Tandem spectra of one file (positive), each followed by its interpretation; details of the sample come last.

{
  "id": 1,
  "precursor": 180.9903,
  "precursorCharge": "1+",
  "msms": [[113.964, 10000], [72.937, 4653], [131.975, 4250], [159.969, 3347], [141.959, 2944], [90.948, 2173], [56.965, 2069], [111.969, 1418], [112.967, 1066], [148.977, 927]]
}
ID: Reads as inorganic or metal-containing ion. Confidence 0.80. It comes off at 1.3 min.

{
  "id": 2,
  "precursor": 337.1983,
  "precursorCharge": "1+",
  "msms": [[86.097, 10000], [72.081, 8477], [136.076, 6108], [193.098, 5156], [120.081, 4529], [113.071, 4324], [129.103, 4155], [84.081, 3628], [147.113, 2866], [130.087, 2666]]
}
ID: Small ions: 147.113 C6H15N2O2+, 136.076 C8H10NO+, 130.087 C6H12NO2+, 129.103 C6H13N2O+, 120.081 C8H10N+, 113.071 C5H9N2O+, 86.097 C5H12N+, 84.081 C5H10N+, 72.081 C4H10N+. Possible markers: 136.076 (tyrosine immonium), 120.081 (phenylalanine immonium), 86.097 (leucine or isoleucine immonium). Candidate ion formulas, none certain: C15H25N6O3+ 0.24; C15H33N2O2S2+ 0.10. It comes off at 1.4 min.

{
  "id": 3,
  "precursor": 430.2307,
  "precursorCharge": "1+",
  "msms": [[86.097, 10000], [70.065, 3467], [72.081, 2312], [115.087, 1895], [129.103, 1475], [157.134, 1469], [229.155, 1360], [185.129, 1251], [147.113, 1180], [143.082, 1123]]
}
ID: Ion formula probably C18H32N5O7+. A better scan would help confirm this. Confidence 0.67. It comes off at 1.5 min.
Annotated peaks: 229.155 = C11H21N2O3+; 185.129 = C9H17N2O2+; 157.134 = C8H17N2O+; 147.113 = C6H15N2O2+; 143.082 = C6H11N2O2+; 129.103 = C6H13N2O+; 115.087 = C5H11N2O+; 86.097 = C5H12N+; 72.081 = C4H10N+; 70.065 = C4H8N+

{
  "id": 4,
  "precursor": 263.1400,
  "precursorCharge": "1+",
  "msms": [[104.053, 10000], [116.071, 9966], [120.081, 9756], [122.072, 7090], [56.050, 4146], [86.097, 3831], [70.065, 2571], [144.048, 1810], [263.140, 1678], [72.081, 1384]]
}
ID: Ion formula probably C14H19N2O3+. Likely class: Carboxylic acids and derivatives. A better scan would help confirm this. Confidence 0.86. It comes off at 1.6 min.
Annotated peaks: 263.140 = C14H19N2O3+ (precursor); 120.081 = C8H10N+; 116.071 = C5H10NO2+; 86.097 = C5H12N+; 72.081 = C4H10N+; 70.065 = C4H8N+; 56.050 = C3H6N+
Chance of each structure for C14H18N2O3 [M+H]+: 0.18 Prolylyphenylalanine, O=C(O)C(Cc1ccccc1)NC(=O)C1CCCN1; 0.82 other

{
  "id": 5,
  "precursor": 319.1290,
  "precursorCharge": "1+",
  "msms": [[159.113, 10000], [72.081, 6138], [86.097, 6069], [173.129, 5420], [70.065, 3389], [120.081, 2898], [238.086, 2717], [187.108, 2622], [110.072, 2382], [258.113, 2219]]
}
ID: Composition C16H19N2O5+; not identified further. A better scan would help confirm this. Confidence 0.96. It comes off at 1.7 min.
Annotated peaks: 258.113 = C15H16NO3+ (loss of CH3NO2); 238.086 = C15H12NO2+ (loss of CH7NO3); 187.108 = C8H15N2O3+; 120.081 = C8H10N+; 86.097 = C5H12N+; 72.081 = C4H10N+; 70.065 = C4H8N+

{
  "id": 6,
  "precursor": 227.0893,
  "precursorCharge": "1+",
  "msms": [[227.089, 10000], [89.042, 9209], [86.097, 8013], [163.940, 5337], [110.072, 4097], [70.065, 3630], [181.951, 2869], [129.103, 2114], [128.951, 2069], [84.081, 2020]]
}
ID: Small ions: 110.072 C5H8N3+, 84.081 C5H10N+, 70.065 C4H8N+. Possible markers: 110.072 (histidine immonium), 84.081 (lysine or pipecolate immonium), 70.065 (proline immonium). It comes off at 1.8 min.

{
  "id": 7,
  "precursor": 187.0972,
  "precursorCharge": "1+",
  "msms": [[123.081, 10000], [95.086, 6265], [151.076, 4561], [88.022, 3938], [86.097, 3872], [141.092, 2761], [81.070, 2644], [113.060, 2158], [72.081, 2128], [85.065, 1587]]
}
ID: Losses from the precursor: 2 H2O to 151.076, CH2O2 to 141.092, CH2O2 + H2O to 123.081. Small ions: 141.092 C8H13O2+, 123.081 C8H11O+, 113.060 C6H9O2+, 95.086 C7H11+, 85.065 C5H9O+, 81.070 C6H9+. It comes off at 1.8 min.

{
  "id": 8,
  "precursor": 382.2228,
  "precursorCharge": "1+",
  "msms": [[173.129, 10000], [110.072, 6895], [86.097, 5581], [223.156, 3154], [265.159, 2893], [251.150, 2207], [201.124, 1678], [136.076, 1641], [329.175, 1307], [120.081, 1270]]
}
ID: Small ions: 173.129 C8H17N2O2+, 136.076 C8H10NO+, 120.081 C8H10N+, 110.072 C5H8N3+, 86.097 C5H12N+. Possible markers: 136.076 (tyrosine immonium), 110.072 (histidine immonium), 86.097 (leucine or isoleucine immonium). It comes off at 1.9 min.

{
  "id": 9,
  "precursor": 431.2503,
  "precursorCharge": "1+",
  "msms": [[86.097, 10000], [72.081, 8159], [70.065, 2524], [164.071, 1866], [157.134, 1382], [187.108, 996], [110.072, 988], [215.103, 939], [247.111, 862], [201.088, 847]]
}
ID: [M+H]+ of C19H34N4O7; a weak lead is CCC(C)C(N)C(=O)NC(C)C(=O)NC(C(=O)NC(CCC(=O)O)C(=O)O)C(C)C or something close to it. Confidence 0.51. It comes off at 1.9 min.
Annotated peaks: 215.103 = C9H15N2O4+; 201.088 = C8H13N2O4+; 187.108 = C8H15N2O3+; 164.071 = C9H10NO2+; 157.134 = C8H17N2O+; 110.072 = C5H8N3+; 86.097 = C5H12N+; 72.081 = C4H10N+; 70.065 = C4H8N+

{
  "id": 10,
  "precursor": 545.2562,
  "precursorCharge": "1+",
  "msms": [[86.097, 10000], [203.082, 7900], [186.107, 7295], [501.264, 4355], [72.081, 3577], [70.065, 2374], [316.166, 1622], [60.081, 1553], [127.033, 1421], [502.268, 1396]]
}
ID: Small ions: 86.097 C5H12N+, 72.081 C4H10N+, 70.065 C4H8N+, 60.081 C3H10N+. Possible markers: 86.097 (leucine or isoleucine immonium), 70.065 (proline immonium). It comes off at 2.0 min.

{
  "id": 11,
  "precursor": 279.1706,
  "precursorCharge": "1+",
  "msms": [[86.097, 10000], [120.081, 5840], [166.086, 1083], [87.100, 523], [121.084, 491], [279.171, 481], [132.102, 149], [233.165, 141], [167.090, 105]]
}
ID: [M+H]+ of C15H22N2O3; a weak lead is H-Leu-Phe-OH, CC(C)CC(N)C(=O)NC(Cc1ccccc1)C(=O)O or something close to it. Likely class: Carboxylic acids and derivatives. Confidence 0.53. It comes off at 2.2 min.
Annotated peaks: 279.171 = C15H23N2O3+ (precursor); 166.086 = C9H12NO2+; 120.081 = C8H10N+; 86.097 = C5H12N+
Chance of each structure for C15H22N2O3 [M+H]+: 0.53 H-Leu-Phe-OH, CC(C)CC(N)C(=O)NC(Cc1ccccc1)C(=O)O; 0.06 H-Ile-Phe, CCC(C)C(N)C(=O)NC(Cc1ccccc1)C(=O)O; 0.41 other

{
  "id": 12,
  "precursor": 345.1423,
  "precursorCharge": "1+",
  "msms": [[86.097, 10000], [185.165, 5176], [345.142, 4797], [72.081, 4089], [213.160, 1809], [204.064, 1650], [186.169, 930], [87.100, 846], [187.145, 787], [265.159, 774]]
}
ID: Small ions: 86.097 C5H12N+, 72.081 C4H10N+. Possible markers: 86.097 (leucine or isoleucine immonium). It comes off at 2.3 min.

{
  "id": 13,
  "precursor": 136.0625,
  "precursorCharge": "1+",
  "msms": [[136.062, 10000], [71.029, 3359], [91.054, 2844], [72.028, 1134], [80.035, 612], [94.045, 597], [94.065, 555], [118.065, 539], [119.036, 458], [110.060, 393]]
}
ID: Ion formula probably C5H6N5+. It comes off at 2.5 min.

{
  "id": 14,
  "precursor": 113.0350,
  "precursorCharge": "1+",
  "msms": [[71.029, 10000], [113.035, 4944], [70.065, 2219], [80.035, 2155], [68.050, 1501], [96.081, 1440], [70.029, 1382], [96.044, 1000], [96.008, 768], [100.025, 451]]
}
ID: Ion C4H5N2O2+, likely [M+H]+ of C4H4N2O2; structure open. Much of the strong signal is not assigned to this ion. It comes off at 2.5 min.

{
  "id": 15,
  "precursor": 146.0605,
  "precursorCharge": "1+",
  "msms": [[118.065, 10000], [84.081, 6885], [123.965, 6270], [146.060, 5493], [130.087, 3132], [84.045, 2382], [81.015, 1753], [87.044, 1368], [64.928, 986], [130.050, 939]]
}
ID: Composition C9H8NO+; not identified further. Much of the strong signal is not assigned to this ion. It comes off at 2.6 min.

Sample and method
Source: Mus musculus
MS platform: Q-Exactive
Study design: Fecal metabolomes of atherosclerosis-prone knockout mice on a high-fat diet were followed over time. Mice were exposed to intermittent hypoxia and hypercapnia (a model of sleep apnea) or room air to find gut metabolites predicting exposure.
Material: feces
Dataset: assorted dataset
